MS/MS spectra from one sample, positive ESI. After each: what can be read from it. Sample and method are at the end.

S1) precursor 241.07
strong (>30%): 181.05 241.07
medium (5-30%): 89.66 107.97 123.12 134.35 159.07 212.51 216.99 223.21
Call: Tentative composition C9H14NaO6+. A better scan would help confirm this. tR 3.4 min.

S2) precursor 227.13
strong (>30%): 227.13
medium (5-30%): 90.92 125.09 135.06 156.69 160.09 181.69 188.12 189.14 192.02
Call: Tentative composition C10H20NaO4+. This spectrum alone may not be enough to confirm it. tR 4.5 min.

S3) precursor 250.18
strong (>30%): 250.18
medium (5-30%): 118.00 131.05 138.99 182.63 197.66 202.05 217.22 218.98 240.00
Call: Tentative composition C13H25NNaO2+. This ion alone may not settle the call. tR 4.8 min.

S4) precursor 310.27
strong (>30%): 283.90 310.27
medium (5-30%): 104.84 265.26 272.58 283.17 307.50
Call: Tentative composition C17H37NNaO2+. This ion alone may not settle the call. tR 5.2 min.

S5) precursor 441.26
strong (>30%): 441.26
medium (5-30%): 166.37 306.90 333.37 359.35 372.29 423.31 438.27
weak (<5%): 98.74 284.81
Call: Tentative composition C22H42KO6+. This ion alone may not settle the call. tR 7.8 min.

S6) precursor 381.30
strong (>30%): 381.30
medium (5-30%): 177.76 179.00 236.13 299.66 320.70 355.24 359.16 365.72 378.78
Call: Composition C21H42NaO4+; not identified further. This ion alone may not settle the call. tR 8.3 min.

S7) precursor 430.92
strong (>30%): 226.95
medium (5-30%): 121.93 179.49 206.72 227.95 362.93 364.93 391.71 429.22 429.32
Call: Likely inorganic or metal-containing ion. A better scan would help confirm this. tR 9.3 min.

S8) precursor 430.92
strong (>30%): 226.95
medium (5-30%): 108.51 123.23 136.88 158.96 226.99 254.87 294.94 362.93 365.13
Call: Likely inorganic or metal-containing ion. A better scan would help confirm this. tR 9.5 min.

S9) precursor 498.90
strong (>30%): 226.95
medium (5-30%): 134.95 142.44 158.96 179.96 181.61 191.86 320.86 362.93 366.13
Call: Likely inorganic or metal-containing ion. A better scan would help confirm this. tR 9.5 min.

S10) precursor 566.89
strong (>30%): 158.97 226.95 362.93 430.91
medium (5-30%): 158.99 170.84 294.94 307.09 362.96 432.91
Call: Likely inorganic or metal-containing ion. A better scan would help confirm this. tR 9.5 min.

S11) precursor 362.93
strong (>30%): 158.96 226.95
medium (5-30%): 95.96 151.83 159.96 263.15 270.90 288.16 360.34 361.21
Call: Likely inorganic or metal-containing ion. A better scan would help confirm this. tR 9.8 min.

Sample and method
Source: Homo sapiens
Instrument: maXis
Material: skin swab
Study: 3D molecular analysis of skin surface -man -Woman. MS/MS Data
